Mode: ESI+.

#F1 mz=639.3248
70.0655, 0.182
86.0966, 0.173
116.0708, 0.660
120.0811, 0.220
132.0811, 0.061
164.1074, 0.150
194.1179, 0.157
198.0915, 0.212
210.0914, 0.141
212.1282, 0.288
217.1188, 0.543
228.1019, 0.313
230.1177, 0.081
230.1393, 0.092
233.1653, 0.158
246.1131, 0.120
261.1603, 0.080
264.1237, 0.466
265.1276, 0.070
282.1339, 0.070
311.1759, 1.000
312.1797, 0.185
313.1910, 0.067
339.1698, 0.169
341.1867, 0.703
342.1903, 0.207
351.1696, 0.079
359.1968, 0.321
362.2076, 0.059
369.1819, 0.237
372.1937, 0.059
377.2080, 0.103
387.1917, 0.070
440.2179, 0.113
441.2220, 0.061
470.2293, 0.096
Assigned ions: 341.1867 C20H25N2O3+, 311.1759 C19H23N2O2+. Ion C30H47N4O11+, likely [M+H]+ of C30H46N4O11; structure open. Observed at 148 s.
Possible structures for C30H46N4O11 [M+H]+ (probability): CC(C)CC(NC(=O)C(Cc1ccccc1)NCC(=O)C(O)C(O)C(O)CO)C(=O)NC(C(=O)N1CCCC1C(=O)O)C(C)O (in silico) 11% | not listed 89%

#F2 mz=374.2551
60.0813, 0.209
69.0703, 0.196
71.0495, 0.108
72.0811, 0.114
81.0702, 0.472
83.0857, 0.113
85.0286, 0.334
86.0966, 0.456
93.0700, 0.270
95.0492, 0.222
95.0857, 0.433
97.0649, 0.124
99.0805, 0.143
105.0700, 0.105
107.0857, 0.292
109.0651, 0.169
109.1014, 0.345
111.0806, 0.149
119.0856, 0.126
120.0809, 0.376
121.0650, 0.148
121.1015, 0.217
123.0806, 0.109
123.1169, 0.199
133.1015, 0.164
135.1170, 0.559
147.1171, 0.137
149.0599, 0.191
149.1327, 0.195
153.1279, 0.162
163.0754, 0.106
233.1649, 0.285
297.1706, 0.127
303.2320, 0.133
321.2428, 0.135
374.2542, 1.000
Ion C19H36NO6+, likely [M+H]+ of C19H35NO6; structure open. A better scan would help confirm this. Observed at 181 s.

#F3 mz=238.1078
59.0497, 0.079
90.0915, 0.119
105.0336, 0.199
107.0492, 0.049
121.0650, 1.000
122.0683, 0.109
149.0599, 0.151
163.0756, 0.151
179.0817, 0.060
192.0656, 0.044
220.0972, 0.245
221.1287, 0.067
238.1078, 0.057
Mass differences fit H2O to 220.0972, C2H5NO2 to 163.0756. [M+H]+ of C12H15NO4, probably 4-[2-(4-hydroxyphenyl)ethylamino]-4-oxobutanoic acid, O=C(O)CCC(=O)NCCc1ccc(O)cc1. Observed at 123 s.
Possible structures for C12H15NO4 [M+H]+ (probability): 4-[2-(4-hydroxyphenyl)ethylamino]-4-oxobutanoic acid, O=C(O)CCC(=O)NCCc1ccc(O)cc1 75% | not listed 25%

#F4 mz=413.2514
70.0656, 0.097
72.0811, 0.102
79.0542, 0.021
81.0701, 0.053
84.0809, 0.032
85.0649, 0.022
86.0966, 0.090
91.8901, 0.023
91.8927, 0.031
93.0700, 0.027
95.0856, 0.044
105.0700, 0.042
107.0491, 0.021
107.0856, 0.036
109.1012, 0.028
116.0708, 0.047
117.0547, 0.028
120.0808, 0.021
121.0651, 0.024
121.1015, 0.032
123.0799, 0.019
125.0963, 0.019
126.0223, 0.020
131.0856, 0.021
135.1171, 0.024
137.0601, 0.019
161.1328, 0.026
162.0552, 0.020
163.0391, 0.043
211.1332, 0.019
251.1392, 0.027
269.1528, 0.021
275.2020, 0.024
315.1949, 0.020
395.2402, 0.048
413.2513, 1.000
Mass differences fit H2O to 395.2402. Small ions: 116.0708 C5H10NO2+, 107.0856 C8H11+, 105.0700 C8H9+, 95.0856 C7H11+, 86.0966 C5H12N+, 81.0701 C6H9+, 72.0811 C4H10N+, 70.0656 C4H8N+. Often a marker: 86.0966 (leucine or isoleucine immonium), 70.0656 (proline immonium); isomers are possible. Observed at 168 s.

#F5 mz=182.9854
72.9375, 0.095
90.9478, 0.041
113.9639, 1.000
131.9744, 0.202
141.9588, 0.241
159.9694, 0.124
Likely inorganic or metal-containing ion. Observed at 118 s.

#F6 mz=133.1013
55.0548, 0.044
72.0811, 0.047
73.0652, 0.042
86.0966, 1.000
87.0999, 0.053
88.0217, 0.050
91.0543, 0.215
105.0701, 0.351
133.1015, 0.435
Mass differences fit C2H4 to 105.0701, C3H6 to 91.0543. Small ions: 105.0701 C8H9+, 91.0543 C7H7+. Often a marker: 91.0543 (benzyl or tropylium); isomers are possible. Observed at 152 s.

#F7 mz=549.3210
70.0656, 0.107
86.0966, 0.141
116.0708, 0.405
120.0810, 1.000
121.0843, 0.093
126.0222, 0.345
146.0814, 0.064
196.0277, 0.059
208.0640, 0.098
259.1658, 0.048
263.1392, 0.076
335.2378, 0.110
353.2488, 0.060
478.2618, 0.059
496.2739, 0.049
Best ion formula, uncertain: C26H49N2O8S+. Another ion of the same compound would help confirm this. Observed at 178 s.

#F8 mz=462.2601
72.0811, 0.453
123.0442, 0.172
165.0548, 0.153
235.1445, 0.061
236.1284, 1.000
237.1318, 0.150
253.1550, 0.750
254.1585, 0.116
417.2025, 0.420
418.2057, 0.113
Mass differences fit C2H7N to 417.2025. Best ion formula, uncertain: C24H36N3O6+. Observed at 150 s.

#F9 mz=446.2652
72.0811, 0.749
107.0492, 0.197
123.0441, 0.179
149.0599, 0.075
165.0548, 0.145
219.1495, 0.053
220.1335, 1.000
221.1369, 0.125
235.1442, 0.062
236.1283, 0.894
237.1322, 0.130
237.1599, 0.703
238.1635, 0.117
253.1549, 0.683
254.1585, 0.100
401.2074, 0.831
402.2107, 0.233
Mass differences fit C2H7N to 401.2074. Best ion formula, uncertain: C24H36N3O5+. Observed at 161 s.

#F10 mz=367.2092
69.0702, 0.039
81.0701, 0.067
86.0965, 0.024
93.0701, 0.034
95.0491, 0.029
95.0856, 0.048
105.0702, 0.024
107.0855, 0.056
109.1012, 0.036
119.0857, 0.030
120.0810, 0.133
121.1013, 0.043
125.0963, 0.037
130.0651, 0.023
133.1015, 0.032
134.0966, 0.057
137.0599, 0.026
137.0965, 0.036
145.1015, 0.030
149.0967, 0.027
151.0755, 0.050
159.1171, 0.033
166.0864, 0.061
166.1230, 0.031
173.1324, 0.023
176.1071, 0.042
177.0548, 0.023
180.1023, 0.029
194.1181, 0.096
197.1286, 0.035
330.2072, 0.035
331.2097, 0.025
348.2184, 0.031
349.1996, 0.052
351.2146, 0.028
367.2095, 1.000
Mass differences fit H2O to 349.1996. Small ions: 134.0966 C9H12N+, 125.0963 C8H13O+, 121.1013 C9H13+, 120.0810 C8H10N+, 107.0855 C8H11+, 95.0856 C7H11+, 81.0701 C6H9+, 69.0702 C5H9+. Often a marker: 120.0810 (phenylalanine immonium); isomers are possible. Observed at 192 s.

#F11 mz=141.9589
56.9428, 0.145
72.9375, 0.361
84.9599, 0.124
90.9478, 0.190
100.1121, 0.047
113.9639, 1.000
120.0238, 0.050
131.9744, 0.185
Likely inorganic or metal-containing ion. Observed at 141 s.

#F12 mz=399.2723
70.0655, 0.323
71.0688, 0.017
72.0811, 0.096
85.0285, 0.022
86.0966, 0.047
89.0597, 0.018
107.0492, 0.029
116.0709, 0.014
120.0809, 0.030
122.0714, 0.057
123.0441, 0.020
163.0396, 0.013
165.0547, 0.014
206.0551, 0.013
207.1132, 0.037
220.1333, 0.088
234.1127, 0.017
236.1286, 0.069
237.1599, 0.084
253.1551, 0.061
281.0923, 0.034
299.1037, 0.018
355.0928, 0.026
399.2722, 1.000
Small ions: 123.0441 C7H7O2+, 122.0714 C6H8N3+, 120.0809 C8H10N+, 107.0492 C7H7O+, 86.0966 C5H12N+, 85.0285 C4H5O2+, 72.0811 C4H10N+, 70.0655 C4H8N+. Often a marker: 70.0655 (proline immonium); isomers are possible. Formula candidates: C18H35N6O4+ 0.13. Observed at 167 s.

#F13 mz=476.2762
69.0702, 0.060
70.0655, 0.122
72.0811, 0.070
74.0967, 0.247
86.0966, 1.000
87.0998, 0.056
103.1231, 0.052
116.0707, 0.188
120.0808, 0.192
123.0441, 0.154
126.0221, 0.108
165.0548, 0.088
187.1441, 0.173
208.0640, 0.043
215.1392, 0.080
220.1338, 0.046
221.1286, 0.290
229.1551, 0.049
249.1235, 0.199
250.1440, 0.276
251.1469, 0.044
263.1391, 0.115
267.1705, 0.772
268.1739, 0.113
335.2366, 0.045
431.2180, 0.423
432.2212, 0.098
Mass differences fit C2H7N to 431.2180. Best ion formula, uncertain: C25H38N3O6+. A better scan would help confirm this. Observed at 160 s.

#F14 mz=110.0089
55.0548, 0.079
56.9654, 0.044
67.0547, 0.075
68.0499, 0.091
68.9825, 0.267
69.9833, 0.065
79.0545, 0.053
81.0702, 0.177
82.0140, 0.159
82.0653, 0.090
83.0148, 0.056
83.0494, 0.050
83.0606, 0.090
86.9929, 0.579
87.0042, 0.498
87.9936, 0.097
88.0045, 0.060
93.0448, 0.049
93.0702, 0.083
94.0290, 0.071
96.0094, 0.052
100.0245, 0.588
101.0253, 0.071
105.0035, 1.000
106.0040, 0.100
Reads as magnesium adduct ion (MgC3H4NO2+). Observed at 108 s.

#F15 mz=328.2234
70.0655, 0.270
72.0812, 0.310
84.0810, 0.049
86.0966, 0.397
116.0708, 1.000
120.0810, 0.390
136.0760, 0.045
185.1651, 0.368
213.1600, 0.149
Fragments: 185.1651 C10H21N2O+, 120.0810 C8H10N+, 116.0708 C5H10NO2+, 86.0966 C5H12N+, 72.0812 C4H10N+, 70.0655 C4H8N+. [M+H]+ of C16H29N3O4; a weak lead is Leu-Val-Pro, CC(C)CC(N)C(=O)NC(C(=O)N1CCCC1C(=O)O)C(C)C or something close to it. Observed at 121 s.
Possible structures for C16H29N3O4 [M+H]+ (probability): Ile-Val-Pro, CCC(C)C(N)C(=O)NC(C(=O)N1CCCC1C(=O)O)C(C)C 10% | Val-Ile-Pro, CCC(C)C(NC(=O)C(N)C(C)C)C(=O)N1CCCC1C(=O)O 8% | Leu-Val-Pro, CC(C)CC(N)C(=O)NC(C(=O)N1CCCC1C(=O)O)C(C)C 6% | Val-Leu-Pro, CC(C)CC(NC(=O)C(N)C(C)C)C(=O)N1CCCC1C(=O)O 4% | not listed 72%

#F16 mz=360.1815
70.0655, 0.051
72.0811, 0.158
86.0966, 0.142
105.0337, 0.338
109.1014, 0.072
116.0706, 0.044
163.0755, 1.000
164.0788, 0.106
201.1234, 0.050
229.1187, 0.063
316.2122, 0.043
Main product ions: 163.0755 C10H11O2+, 105.0337 C7H5O+. Tentatively Di(propylene glycol) dibenzoate, CC(COCC(C)OC(=O)c1ccccc1)OC(=O)c1ccccc1 (C20H22O5, [M+NH4]+). Observed at 131 s.
Possible structures for C20H22O5 [M+NH4]+ (probability): Di(propylene glycol) dibenzoate, CC(COCC(C)OC(=O)c1ccccc1)OC(=O)c1ccccc1 59% | 2-(2-benzoyloxypropoxy)propyl benzoate, CC(COC(=O)c1ccccc1)OCC(C)OC(=O)c1ccccc1 14% | 2-(1-benzoyloxypropan-2-yloxy)propyl benzoate, CC(COC(=O)c1ccccc1)OC(C)COC(=O)c1ccccc1 6% | 3-(3-benzoyloxypropoxy)propyl benzoate, O=C(OCCCOCCCOC(=O)c1ccccc1)c1ccccc1 4% | not listed 17%

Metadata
Species: Mus musculus
Acquired on: Q Exactive
Method: C18 positive mode DDA Q Exactive
Material: feces
Dataset: Maternal Infant Mouse Antibiotics
